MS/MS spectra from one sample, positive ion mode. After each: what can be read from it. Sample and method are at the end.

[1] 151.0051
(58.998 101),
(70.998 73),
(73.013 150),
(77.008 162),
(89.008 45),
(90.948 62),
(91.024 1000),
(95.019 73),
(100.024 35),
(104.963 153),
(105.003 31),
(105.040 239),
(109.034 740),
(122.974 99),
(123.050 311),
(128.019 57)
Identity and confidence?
Reads as iron adduct ion (FeC3H11O3+). A better scan would help confirm this. Estimated probability 0.95. It comes off at 1.5 min.

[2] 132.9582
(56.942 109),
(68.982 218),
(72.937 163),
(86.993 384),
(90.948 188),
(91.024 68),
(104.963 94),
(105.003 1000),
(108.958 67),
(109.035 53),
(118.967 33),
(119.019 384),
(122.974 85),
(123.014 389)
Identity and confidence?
Reads as inorganic or metal-containing ion. A better scan would help confirm this. Estimated probability 0.78. It comes off at 1.4 min.

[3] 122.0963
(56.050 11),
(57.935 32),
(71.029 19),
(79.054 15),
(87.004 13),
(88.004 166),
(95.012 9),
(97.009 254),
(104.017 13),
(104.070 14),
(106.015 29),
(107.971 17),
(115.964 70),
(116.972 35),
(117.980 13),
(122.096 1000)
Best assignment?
Best ion formula, uncertain: C8H12N+. It comes off at 1.5 min.

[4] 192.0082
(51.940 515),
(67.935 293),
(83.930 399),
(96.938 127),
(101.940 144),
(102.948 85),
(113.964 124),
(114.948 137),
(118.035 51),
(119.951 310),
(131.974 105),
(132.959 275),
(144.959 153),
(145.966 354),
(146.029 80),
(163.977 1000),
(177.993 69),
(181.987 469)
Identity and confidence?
Reads as inorganic or metal-containing ion. Estimated probability 0.80. It comes off at 1.5 min.

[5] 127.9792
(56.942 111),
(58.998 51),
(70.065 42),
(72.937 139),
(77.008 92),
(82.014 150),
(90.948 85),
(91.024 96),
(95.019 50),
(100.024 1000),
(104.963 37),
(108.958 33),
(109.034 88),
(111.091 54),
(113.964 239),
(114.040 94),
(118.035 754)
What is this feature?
Reads as inorganic or metal-containing ion. A better scan would help confirm this. Estimated probability 0.78. It comes off at 1.5 min.

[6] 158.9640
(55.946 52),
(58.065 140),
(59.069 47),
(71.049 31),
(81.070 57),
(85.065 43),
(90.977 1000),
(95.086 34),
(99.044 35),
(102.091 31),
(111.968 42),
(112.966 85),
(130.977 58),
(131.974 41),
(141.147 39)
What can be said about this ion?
No formula scored well. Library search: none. It comes off at 1.4 min.

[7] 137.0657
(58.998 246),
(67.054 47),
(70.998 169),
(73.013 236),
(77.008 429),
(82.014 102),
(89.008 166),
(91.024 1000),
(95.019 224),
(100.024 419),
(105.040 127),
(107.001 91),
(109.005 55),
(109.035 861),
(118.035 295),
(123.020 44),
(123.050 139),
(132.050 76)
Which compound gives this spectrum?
Reads as magnesium adduct ion (MgC3H13O4+). Estimated probability 0.65. It comes off at 1.5 min.

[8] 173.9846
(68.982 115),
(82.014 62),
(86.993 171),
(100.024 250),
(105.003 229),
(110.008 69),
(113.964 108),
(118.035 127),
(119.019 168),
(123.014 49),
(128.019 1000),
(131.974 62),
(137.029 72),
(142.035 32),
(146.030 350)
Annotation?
Reads as inorganic or metal-containing ion. A better scan would help confirm this. Estimated probability 0.78. It comes off at 1.5 min.

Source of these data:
MS platform: Q Exactive
Study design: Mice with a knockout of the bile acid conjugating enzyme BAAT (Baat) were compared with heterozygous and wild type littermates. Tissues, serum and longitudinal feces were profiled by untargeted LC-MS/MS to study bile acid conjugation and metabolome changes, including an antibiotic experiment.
Run type: blank
Data set: BAAT knockout mouse metabolome
MassIVE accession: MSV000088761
